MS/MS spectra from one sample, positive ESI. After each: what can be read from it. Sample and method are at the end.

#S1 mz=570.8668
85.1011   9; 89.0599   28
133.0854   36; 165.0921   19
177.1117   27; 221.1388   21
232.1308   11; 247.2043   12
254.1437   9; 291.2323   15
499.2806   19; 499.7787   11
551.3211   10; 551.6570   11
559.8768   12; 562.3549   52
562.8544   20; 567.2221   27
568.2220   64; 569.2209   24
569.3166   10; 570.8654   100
By mass alone: 89.0599 C4H9O2+, 85.1011 C6H13+. Eluted at 372 s.

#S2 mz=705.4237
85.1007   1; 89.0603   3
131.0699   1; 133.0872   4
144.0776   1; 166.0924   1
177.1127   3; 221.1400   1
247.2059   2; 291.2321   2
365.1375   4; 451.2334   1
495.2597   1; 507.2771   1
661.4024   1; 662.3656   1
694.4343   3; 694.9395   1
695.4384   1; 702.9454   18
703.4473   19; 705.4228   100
By mass alone: 89.0603 C4H9O2+, 85.1007 C6H13+. Eluted at 369 s.

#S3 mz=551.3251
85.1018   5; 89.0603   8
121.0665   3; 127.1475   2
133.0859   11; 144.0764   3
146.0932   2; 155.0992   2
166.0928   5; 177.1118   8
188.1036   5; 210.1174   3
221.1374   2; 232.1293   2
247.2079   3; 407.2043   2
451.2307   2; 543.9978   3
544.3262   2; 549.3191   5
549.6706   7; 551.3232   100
By mass alone: 144.0764 C5H10N3O2+, 133.0859 C6H13O3+, 127.1475 C9H19+, 89.0603 C4H9O2+, 85.1018 C6H13+. Eluted at 366 s.

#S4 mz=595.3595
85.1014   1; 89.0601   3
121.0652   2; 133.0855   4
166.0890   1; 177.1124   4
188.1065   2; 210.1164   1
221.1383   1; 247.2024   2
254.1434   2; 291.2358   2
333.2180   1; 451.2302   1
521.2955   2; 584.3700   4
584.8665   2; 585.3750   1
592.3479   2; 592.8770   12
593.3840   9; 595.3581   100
By mass alone: 121.0652 C8H9O+, 89.0601 C4H9O2+, 85.1014 C6H13+. Eluted at 371 s.

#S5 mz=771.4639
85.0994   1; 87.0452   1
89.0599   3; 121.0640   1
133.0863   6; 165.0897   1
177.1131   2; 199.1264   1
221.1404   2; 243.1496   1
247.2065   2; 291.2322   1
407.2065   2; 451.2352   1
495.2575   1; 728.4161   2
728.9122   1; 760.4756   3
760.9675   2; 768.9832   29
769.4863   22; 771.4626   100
By mass alone: 133.0863 C6H13O3+, 89.0599 C4H9O2+. Eluted at 367 s.

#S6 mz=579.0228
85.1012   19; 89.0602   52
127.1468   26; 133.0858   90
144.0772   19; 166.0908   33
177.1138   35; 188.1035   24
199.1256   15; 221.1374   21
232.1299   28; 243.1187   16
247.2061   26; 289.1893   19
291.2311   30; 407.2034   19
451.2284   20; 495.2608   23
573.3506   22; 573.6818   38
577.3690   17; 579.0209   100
By mass alone: 89.0602 C4H9O2+, 85.1012 C6H13+. Eluted at 365 s.

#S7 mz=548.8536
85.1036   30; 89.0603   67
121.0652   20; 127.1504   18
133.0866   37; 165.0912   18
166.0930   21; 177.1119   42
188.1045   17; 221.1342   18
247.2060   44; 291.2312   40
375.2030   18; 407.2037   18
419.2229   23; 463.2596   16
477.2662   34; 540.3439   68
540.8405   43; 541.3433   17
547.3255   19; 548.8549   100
By mass alone: 133.0866 C6H13O3+, 121.0652 C8H9O+, 89.0603 C4H9O2+. Eluted at 372 s.

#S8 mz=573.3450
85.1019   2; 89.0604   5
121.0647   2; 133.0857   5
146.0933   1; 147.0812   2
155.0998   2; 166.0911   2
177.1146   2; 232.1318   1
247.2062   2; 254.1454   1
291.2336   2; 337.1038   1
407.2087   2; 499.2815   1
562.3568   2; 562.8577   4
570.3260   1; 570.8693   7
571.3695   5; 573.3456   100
By mass alone: 89.0604 C4H9O2+, 85.1019 C6H13+. Eluted at 372 s.

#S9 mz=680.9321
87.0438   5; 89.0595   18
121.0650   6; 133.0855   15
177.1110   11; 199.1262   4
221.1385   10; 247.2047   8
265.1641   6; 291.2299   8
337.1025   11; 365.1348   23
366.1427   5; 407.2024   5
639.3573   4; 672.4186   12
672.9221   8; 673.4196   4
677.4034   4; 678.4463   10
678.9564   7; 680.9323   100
By mass alone: 121.0650 C8H9O+, 89.0595 C4H9O2+, 87.0438 C4H7O2+. Eluted at 369 s.

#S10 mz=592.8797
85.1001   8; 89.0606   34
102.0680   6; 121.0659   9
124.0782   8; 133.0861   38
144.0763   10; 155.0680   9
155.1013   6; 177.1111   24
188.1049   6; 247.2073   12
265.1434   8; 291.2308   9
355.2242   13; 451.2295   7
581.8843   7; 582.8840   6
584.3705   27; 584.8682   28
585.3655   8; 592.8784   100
By mass alone: 144.0763 C5H10N3O2+, 133.0861 C6H13O3+, 85.1001 C6H13+. Eluted at 371 s.

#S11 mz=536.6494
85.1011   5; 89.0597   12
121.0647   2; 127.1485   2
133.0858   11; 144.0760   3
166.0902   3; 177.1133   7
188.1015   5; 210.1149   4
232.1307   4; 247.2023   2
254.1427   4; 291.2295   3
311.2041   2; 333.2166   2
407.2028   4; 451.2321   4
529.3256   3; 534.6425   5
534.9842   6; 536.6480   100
By mass alone: 144.0760 C5H10N3O2+, 133.0858 C6H13O3+, 127.1485 C9H19+, 89.0597 C4H9O2+, 85.1011 C6H13+. Eluted at 366 s.

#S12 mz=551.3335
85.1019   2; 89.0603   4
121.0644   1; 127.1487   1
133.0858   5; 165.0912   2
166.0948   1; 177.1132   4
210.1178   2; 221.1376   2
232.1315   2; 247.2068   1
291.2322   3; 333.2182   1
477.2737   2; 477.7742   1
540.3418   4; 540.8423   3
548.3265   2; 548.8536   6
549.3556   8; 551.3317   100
By mass alone: 133.0858 C6H13O3+, 127.1487 C9H19+, 89.0603 C4H9O2+, 85.1019 C6H13+. Eluted at 372 s.

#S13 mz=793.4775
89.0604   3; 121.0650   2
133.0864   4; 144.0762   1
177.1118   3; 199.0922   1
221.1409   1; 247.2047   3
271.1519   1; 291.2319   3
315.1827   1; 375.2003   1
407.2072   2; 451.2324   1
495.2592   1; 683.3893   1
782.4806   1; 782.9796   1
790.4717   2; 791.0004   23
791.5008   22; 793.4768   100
By mass alone: 144.0762 C5H10N3O2+, 133.0864 C6H13O3+, 121.0650 C8H9O+, 89.0604 C4H9O2+. Eluted at 367 s.

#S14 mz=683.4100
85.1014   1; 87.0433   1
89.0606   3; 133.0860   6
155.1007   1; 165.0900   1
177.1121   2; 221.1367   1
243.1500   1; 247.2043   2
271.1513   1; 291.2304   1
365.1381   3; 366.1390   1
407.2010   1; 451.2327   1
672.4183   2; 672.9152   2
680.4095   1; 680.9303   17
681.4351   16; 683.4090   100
By mass alone: 133.0860 C6H13O3+, 87.0433 C4H7O2+, 85.1014 C6H13+. Eluted at 370 s.

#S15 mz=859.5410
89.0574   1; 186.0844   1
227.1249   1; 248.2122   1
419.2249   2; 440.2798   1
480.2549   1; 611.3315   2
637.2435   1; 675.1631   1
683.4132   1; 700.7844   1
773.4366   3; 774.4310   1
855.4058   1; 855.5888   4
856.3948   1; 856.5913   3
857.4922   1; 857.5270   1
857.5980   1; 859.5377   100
Tentative composition C43H80NaO15+. This scan alone may not settle the call. Eluted at 375 s.

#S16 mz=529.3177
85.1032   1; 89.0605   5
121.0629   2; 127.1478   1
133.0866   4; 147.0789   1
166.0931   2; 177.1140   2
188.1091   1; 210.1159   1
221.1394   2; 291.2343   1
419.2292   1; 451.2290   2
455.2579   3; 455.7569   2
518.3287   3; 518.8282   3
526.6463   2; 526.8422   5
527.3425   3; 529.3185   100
Tentative composition C31H45O7+. This scan alone may not settle the call. Eluted at 373 s.

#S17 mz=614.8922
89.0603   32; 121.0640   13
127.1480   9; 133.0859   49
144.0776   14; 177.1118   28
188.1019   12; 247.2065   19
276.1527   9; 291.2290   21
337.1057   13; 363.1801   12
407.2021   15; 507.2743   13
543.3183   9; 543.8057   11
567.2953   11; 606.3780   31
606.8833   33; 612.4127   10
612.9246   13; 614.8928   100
By mass alone: 133.0859 C6H13O3+, 127.1480 C9H19+, 89.0603 C4H9O2+. Eluted at 371 s.

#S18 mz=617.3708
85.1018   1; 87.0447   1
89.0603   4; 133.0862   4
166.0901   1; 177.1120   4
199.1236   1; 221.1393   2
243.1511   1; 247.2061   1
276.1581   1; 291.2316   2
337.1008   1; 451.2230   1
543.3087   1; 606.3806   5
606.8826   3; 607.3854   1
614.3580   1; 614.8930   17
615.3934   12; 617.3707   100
By mass alone: 133.0862 C6H13O3+, 89.0603 C4H9O2+, 87.0447 C4H7O2+, 85.1018 C6H13+. Eluted at 370 s.

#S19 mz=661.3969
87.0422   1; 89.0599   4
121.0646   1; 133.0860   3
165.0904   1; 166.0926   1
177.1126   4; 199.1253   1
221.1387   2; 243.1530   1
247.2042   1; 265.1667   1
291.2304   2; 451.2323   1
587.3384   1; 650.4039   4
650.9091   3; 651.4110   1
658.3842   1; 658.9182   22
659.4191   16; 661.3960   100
Tentative composition C30H61O15+. Eluted at 369 s.

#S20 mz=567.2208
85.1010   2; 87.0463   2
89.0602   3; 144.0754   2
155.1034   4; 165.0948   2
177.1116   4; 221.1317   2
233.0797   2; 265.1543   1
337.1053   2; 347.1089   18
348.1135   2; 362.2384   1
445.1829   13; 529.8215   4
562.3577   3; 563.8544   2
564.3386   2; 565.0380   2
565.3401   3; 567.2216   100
Tentative composition C29H36NaO10+. (p = 0.60). Eluted at 373 s.
Assigned peaks: 85.1010 C6H13+ | 89.0602 C4H9O2+ | 155.1034 C7H16NaO2+ | 177.1116 C8H17O4+ | 221.1317 C17H17+ | 233.0797 C13H13O4+ | 347.1089 C16H20NaO7+ | 567.2216 C29H36NaO10+ precursor

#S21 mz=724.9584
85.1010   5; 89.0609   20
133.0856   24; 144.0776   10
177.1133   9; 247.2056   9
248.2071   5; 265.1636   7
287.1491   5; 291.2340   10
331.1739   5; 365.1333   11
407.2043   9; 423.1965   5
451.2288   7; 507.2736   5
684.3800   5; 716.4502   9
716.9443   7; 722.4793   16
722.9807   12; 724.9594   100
By mass alone: 85.1010 C6H13+. Eluted at 368 s.

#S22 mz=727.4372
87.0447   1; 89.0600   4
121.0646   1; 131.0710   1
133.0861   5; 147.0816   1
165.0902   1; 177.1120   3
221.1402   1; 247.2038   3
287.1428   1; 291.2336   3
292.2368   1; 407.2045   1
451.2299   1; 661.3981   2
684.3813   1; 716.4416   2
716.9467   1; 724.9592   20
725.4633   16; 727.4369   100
By mass alone: 133.0861 C6H13O3+, 131.0710 C6H11O3+, 89.0600 C4H9O2+, 87.0447 C4H7O2+. Eluted at 369 s.

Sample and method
Sample origin: Homo sapiens
Acquired on: maXis
Preparation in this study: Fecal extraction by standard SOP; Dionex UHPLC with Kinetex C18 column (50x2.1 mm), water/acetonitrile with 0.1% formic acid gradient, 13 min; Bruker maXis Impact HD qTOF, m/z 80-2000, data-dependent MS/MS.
Run details: material: feces
Data set: Danone fermentation study
